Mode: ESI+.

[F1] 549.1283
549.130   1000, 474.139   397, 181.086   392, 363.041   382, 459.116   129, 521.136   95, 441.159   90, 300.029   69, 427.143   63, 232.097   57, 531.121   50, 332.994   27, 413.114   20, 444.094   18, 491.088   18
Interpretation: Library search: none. Tentative formulas, best first: C24H25N2O13+, score 0.09. Observed at 7.5 min.

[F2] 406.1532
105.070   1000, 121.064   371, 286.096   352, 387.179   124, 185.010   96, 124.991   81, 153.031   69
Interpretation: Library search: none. Tentative formulas, best first: C17H28NO8S+, score 0.17. Observed at 9.2 min.

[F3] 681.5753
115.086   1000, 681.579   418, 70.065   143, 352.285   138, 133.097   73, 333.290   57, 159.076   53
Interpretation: Tentatively CCCCCCCCCCCCCC(CC(=O)NC(CCCN)C(=O)O)OC(=O)CC(O)CCCCCCCC1CC1CCCCCC or a related isomer (C40H76N2O6, [M+H]+). Observed at 13.9 min.
Candidates for C40H76N2O6 [M+H]+, with the chance of each: CCCCCCCCCCCCCC(CC(=O)NC(CCCN)C(=O)O)OC(=O)C(O)CCCCCCCCC1CC1CCCCCC (0.30); CCCCCCCCCCCCCC(CC(=O)NC(CCCN)C(=O)O)OC(=O)CC(O)CCCCCCCC1CC1CCCCCC (0.24); not listed (0.46)
Peaks: 70.065 C4H8N+; 115.086 C5H11N2O+; 133.097 C5H13N2O2+; 159.076 C6H11N2O3+; 333.290 C21H37N2O+; 681.579 C40H77N2O6+ precursor

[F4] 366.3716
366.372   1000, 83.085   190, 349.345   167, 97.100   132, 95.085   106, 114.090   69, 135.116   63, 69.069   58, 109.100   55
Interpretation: C24H48NO+; most likely C24H47NO as [M+H]+. No structure assigned. Observed at 19.2 min.
Peaks: 69.069 C5H9+; 83.085 C6H11+; 95.085 C7H11+; 97.100 C7H13+; 109.100 C8H13+; 114.090 C6H12NO+; 135.116 C10H15+; 349.345 C24H45O+ (NH3 lost); 366.372 C24H48NO+ precursor

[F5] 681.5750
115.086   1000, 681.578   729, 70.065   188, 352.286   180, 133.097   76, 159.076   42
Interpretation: Tentatively CCCCCCCCCCCCCC(CC(=O)NC(CCCN)C(=O)O)OC(=O)CC(O)CCCCCCCC1CC1CCCCCC or a related isomer (C40H76N2O6, [M+H]+). Likely class: Carboxylic acids and derivatives. Observed at 15.9 min.
Candidates for C40H76N2O6 [M+H]+, with the chance of each: CCCCCCCCCCCCCC(CC(=O)NC(CCCN)C(=O)O)OC(=O)C(O)CCCCCCCCC1CC1CCCCCC (0.30); CCCCCCCCCCCCCC(CC(=O)NC(CCCN)C(=O)O)OC(=O)CC(O)CCCCCCCC1CC1CCCCCC (0.24); not listed (0.46)
Peaks: 70.065 C4H8N+; 115.086 C5H11N2O+; 133.097 C5H13N2O2+; 159.076 C6H11N2O3+; 681.578 C40H77N2O6+ precursor

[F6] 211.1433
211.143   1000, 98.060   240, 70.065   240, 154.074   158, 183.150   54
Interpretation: Tentatively Cyclo(proline-leucine), CC(C)CC1NC(=O)C2CCCN2C1=O or a related isomer (C11H18N2O2, [M+H]+). Observed at 9.7 min.
Candidates for C11H18N2O2 [M+H]+, with the chance of each: Cyclo(proline-leucine), CC(C)CC1NC(=O)C2CCCN2C1=O (0.68); not listed (0.32)
Peaks: 70.065 C4H8N+; 98.060 C5H8NO+; 183.150 C10H19N2O+ (CO lost); 211.143 C11H19N2O2+ precursor

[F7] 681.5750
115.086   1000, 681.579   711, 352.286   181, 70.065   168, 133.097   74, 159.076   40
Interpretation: Tentatively CCCCCCCCCCCCCC(CC(=O)NC(CCCN)C(=O)O)OC(=O)CC(O)CCCCCCCC1CC1CCCCCC or a related isomer (C40H76N2O6, [M+H]+). Observed at 16.6 min.
Candidates for C40H76N2O6 [M+H]+, with the chance of each: CCCCCCCCCCCCCC(CC(=O)NC(CCCN)C(=O)O)OC(=O)C(O)CCCCCCCCC1CC1CCCCCC (0.30); CCCCCCCCCCCCCC(CC(=O)NC(CCCN)C(=O)O)OC(=O)CC(O)CCCCCCCC1CC1CCCCCC (0.24); not listed (0.46)
Peaks: 70.065 C4H8N+; 115.086 C5H11N2O+; 133.097 C5H13N2O2+; 159.076 C6H11N2O3+; 681.579 C40H77N2O6+ precursor

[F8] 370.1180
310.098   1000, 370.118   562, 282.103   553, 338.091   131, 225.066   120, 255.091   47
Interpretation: Tentatively COC(=O)c1cc2c([nH]c3ccccc32)c(C(=O)c2c[nH]c3ccccc23)n1 or a related isomer (C22H15N3O3, [M+H]+). Observed at 11.9 min.
Candidates for C22H15N3O3 [M+H]+, with the chance of each: COC(=O)c1cc2c([nH]c3ccccc32)c(C(=O)c2c[nH]c3ccccc23)n1 (0.41); COC(=O)c1cc2c([nH]c3ccccc32)c(=O)c(-c2c[nH]c3ccccc23)n1 (in silico) (0.06); not listed (0.53)
Peaks: 255.091 C18H11N2+; 282.103 C19H12N3+ (C3H4O3 lost); 310.098 C20H12N3O+ (C2H4O2 lost); 338.091 C21H12N3O2+ (CH4O lost); 370.118 C22H16N3O3+ precursor

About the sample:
Sample origin: Burkholderia cenocepacia
Acquired on: impact II
Study design: Three clinical Burkholderia cenocepacia strains were grown in synthetic cystic fibrosis sputum medium (SCFM2) and LB, with or without trimethoprim, and harvested at 24 and 48 h. The study compares secondary metabolite production across medium, antibiotic and strain.
Preparation in this study: Cultures extracted by ethyl acetate liquid-liquid or C18 SPE; dried extracts in 80% MeOH; Kinetex C18 UHPLC, water/MeCN with formic acid, Bruker Impact II Qq-TOF, positive ESI, data-dependent MS/MS.
Sample: time: 48 h; medium: LB; strain: C5424; extract: ethyl acetate liquid-liquid; dose: 30 uM
Dataset: Burkholderia trimethoprim SCFM2vsLB
MassIVE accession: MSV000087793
